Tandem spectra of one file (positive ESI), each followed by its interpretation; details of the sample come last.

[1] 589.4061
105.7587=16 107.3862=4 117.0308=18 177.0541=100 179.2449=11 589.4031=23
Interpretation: Ion formula probably C35H57O7+. This scan alone may not settle the call. Estimated probability 0.78. Observed at 476 s.
Chance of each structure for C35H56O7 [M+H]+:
  COc1cc(C=CC(=O)OCC2COC(=O)CCCCCCCCCCCCCCCCCCCCCO2)ccc1O (0.29)
  none of these (0.71)
Assigned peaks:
  177.0541 C10H9O3+
  589.4031 C35H57O7+ precursor

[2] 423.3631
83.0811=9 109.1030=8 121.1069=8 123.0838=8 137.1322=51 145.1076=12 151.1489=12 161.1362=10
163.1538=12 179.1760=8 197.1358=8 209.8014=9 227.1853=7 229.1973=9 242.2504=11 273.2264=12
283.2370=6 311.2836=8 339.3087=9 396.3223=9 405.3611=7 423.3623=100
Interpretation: Ion formula C30H47O+; adduct and structure open. This scan alone may not settle the call. Observed at 474 s.

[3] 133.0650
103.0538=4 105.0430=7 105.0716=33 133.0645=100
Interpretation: Ion formula probably C9H9O+. This spectrum alone may not be enough to confirm it. Observed at 603 s.

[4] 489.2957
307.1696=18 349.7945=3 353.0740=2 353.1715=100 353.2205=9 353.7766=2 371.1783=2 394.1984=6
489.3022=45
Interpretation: Likely formula C30H42O4 ([M+Na]+, ion C30H42NaO4+). Another ion of the same compound would help confirm this. Estimated probability 0.78. Observed at 485 s.
Assigned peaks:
  307.1696 C21H23O2+
  489.3022 C30H42NaO4+ precursor

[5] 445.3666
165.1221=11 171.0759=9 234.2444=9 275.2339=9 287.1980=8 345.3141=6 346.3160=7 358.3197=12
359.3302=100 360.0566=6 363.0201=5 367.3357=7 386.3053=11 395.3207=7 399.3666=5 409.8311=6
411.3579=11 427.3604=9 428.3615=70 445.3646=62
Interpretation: Ion formula probably C29H49O3+. Estimated probability 0.79. Observed at 512 s.
Chance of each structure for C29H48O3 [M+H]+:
  23-methylergosta-7, 22-diene-3beta, 5alpha, 6beta-triol, CC(=CC(C)C1CCC2C3=CC(O)C4(O)CC(O)CCC4(C)C3CCC21C)C(C)C(C)C (0.16)
  CCC(CCC(C)C1CCC2=C3C(O)C4OC45CC(O)CCC5(C)C3CCC21C)C(C)C (0.05)
  none of these (0.79)
Assigned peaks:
  287.1980 C19H27O2+
  345.3141 C24H41O+
  358.3197 C25H42O+•
  359.3302 C25H43O+ loss of C4H6O2
  367.3357 C27H43+ loss of C2H6O3
  428.3615 C29H48O2+•
  445.3646 C29H49O3+ precursor

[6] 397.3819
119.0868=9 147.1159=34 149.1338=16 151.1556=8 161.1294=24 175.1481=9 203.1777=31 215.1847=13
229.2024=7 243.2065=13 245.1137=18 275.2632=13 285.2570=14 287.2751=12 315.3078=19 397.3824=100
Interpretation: Ion formula probably C29H49+. Observed at 493 s.

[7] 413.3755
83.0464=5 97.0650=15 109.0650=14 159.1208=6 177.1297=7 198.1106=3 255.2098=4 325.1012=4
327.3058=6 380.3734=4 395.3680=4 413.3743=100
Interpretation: Ion formula probably C29H49O+. Estimated probability 0.74. Observed at 583 s.
Chance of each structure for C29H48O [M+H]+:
  CC(C)C(C)CCC(C)C1CCC2C3C(C)CC4=CC(=O)CCC4(C)C3CCC12C (0.07)
  CCC1CC2=CC(=O)CCC2(C)C2CCC3(C)C(C(C)CCCC(C)C)CCC3C12 (0.07)
  CC(C)CCCC(C)C1CCC2C3C(CCC12C)C1(C)CCC(=O)C=C1CC3(C)C (0.04)
  none of these (0.82)
Assigned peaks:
  97.0650 C6H9O+
  109.0650 C7H9O+
  255.2098 C19H27+
  327.3058 C24H39+ loss of C5H10O
  395.3680 C29H47+ loss of H2O
  413.3743 C29H49O+ precursor

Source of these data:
Organism or sample type: Rosmarinus officinalis
Instrument: Maxis II qTOF
Study design: 3D molecular cartography of a rosemary plant, mapping metabolite distribution across plant zones and organs (leaf, stem, flower). Samples were taken from numbered zones of one plant, with solvent blanks included.
Material: stem
Method: Maxis II qTOF
Setting: plant zone 5
Dataset: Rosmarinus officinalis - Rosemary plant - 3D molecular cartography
Keywords: Rosmary, 3d molecular cartography
